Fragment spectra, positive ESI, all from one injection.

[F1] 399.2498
**Vs (> 50 %)** 199.0720 [C6H16O5P+]
**S (15–50 %)** 83.0856 [C6H11+] / 101.0954 [C6H13O+] / 143.0101 [C2H8O5P+] / 299.1614 [C12H28O6P+ (C6H12O lost)]
**M (4–15 %)** 50.0349 / 55.0494 / 57.0705 [C4H9+] / 57.9148 / 70.9671 / 80.0693 / 103.0234 / 112.0788 / 117.1308 / 140.9372 / 183.1019 / 183.9332 / 184.9421 / 204.2480 / 212.7857 / 255.2096 / 365.7486 / 375.2556 / 381.1691 / 392.9518
Best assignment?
Tentatively Tri(butoxyethyl)phosphate, CCCCOCCOP(=O)(OCCOCCCC)OCCOCCCC (C18H39O7P, [M+H]+). Eluted at 918 s.
Chance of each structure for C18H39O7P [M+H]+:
- Tri(butoxyethyl)phosphate, CCCCOCCOP(=O)(OCCOCCCC)OCCOCCCC (0.58)
- something else (0.42)

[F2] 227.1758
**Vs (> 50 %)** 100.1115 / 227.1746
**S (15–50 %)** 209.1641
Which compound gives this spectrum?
Neutral losses: H2O to 209.1641. Fragments with one fitting formula: 100.1115 C6H14N+. Eluted at 770 s.

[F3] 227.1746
**Vs (> 50 %)** 100.1115 [C6H14N+ (C6H9NO2 lost)] / 227.1746 [precursor]
**S (15–50 %)** 209.1640 [C12H21N2O+ (H2O lost)]
What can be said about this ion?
Tentatively 1,8-diazacyclotetradecane-2,7-dione, O=C1CCCCC(=O)NCCCCCCN1 (C12H22N2O2, [M+H]+). Eluted at 722 s.
Chance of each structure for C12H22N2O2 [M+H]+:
- 1,8-diazacyclotetradecane-2,7-dione, O=C1CCCCC(=O)NCCCCCCN1 (0.65)
- something else (0.35)

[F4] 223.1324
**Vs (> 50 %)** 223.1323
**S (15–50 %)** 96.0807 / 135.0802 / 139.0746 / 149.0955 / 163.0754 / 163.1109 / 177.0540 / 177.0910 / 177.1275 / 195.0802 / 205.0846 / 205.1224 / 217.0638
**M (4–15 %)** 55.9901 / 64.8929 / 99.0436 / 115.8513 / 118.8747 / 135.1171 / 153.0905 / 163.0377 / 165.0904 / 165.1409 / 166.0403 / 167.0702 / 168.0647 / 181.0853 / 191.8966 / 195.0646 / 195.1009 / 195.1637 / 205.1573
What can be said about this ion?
Tentative composition C13H19O3+. Eluted at 949 s.

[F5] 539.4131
**Vs (> 50 %)** 89.0592 [C4H9O2+] / 133.0854 [C6H13O3+]
**S (15–50 %)** 71.0850 [C5H11+] / 85.1007 [C6H13+] / 177.1115 [C8H17O4+]
**M (4–15 %)** 57.0706 / 73.0650 [C4H9O+] / 87.0442 [C4H7O2+] / 107.0699 [C4H11O3+] / 113.1321 [C8H17+] / 117.0905 [C6H13O2+]
**W (≤ 4 %)** 130.0863
Best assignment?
Tentatively Octaethylene glycol monododecyl ether, CCCCCCCCCCCCOCCOCCOCCOCCOCCOCCOCCOCCO or a related isomer (C28H58O9, [M+H]+). Likely class: Organooxygen compounds. Eluted at 584 s.
Chance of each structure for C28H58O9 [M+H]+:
- Octaethylene glycol monododecyl ether, CCCCCCCCCCCCOCCOCCOCCOCCOCCOCCOCCOCCO (0.70)
- something else (0.30)

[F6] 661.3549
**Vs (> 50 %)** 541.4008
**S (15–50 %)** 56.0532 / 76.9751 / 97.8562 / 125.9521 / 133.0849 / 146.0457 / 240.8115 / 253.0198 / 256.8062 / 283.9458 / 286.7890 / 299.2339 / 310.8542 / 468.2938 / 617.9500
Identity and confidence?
Fragments with one fitting formula: 146.0457 C6H4N5+, 133.0849 C6H13O3+. Eluted at 723 s.

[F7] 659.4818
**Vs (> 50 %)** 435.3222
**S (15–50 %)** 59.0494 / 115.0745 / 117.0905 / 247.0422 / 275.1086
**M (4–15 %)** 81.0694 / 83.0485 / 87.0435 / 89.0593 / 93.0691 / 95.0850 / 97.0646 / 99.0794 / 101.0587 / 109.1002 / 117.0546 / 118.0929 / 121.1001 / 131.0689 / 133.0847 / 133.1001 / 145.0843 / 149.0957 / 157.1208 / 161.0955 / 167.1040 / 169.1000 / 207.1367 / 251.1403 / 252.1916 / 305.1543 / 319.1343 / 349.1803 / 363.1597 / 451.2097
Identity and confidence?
Fragments with one fitting formula: 169.1000 C13H13+, 149.0957 C10H13O+, 117.0905 C6H13O2+, 115.0745 C6H11O2+, 109.1002 C8H13+, 95.0850 C7H11+, 93.0691 C7H9+, 89.0593 C4H9O2+, 83.0485 C5H7O+, 81.0694 C6H9+. Eluted at 526 s.

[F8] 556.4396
**Vs (> 50 %)** 89.0592 [C4H9O2+] / 133.0854 [C6H13O3+]
**S (15–50 %)** 71.0850 [C5H11+] / 85.1007 [C6H13+] / 177.1118 [C8H17O4+]
**M (4–15 %)** 57.0701 [C4H9+] / 73.0645 [C4H9O+] / 87.0434 [C4H7O2+] / 97.1005 [C7H13+] / 99.1158 [C7H15+] / 107.0698 [C4H11O3+] / 117.0541 [C5H9O3+] / 117.0899 [C6H13O2+]
**W (≤ 4 %)** 111.1158 / 273.1715
Best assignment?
[M+NH4]+ of C28H58O9; probably Octaethylene glycol monododecyl ether, CCCCCCCCCCCCOCCOCCOCCOCCOCCOCCOCCOCCO or a near isomer. Likely class: Organooxygen compounds. Eluted at 583 s.
Chance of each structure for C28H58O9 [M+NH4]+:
- Octaethylene glycol monododecyl ether, CCCCCCCCCCCCOCCOCCOCCOCCOCCOCCOCCOCCO (0.73)
- something else (0.27)

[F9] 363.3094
**Vs (> 50 %)** 89.0593 / 133.0856
**S (15–50 %)** 71.0852 [C5H11+] / 85.1008 [C6H13+] / 195.1222 [C8H19O5+ (C12H24 lost)]
**M (4–15 %)** 57.0695 [C4H9+] / 90.0625 / 107.0699 [C4H11O3+] / 134.0889 / 151.0961 [C6H15O4+] / 177.1117
**W (≤ 4 %)** 97.1007 / 130.0859
Annotation?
Tentatively 3,6,9,12-Tetraoxatetracosan-1-ol, CCCCCCCCCCCCOCCOCCOCCOCCO or a related isomer (C20H42O5, [M+H]+). Likely class: Organooxygen compounds. Eluted at 532 s.
Chance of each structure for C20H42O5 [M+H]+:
- 3,6,9,12-Tetraoxatetracosan-1-ol, CCCCCCCCCCCCOCCOCCOCCOCCO (0.66)
- something else (0.34)

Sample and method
Source given for the study: environmental samples
Instrument: LTQ Orbitrap Elite
Material: sea spray aerosol on filter
Data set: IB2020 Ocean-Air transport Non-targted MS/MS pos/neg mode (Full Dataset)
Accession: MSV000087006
